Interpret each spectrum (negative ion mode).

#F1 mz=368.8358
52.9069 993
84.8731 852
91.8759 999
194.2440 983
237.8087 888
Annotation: Reads as inorganic or metal-containing ion. (p = 0.65). Elutes at 15.2 min. Collision energy 35.

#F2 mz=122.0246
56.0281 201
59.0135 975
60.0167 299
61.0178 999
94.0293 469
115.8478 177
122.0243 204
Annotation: Likely formula C6H5NO2 ([M-H]-, ion C6H4NO2-). Elutes at 15.2 min. Collision energy 35.

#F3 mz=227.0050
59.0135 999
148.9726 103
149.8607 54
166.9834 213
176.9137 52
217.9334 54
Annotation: Neutral losses: C2H4O2 to 166.9834. Formula candidates: C6H11O5S2- 0.14. Elutes at 15.2 min. Collision energy 35.

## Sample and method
Source: Vibrio cholerae
Instrument: Thermo Fusion Orbitrap
Sample: method: hilic neg; material: bacterial cells; strain: N16961 background; sample source: Bacterial origin; factor: mutanat
Study: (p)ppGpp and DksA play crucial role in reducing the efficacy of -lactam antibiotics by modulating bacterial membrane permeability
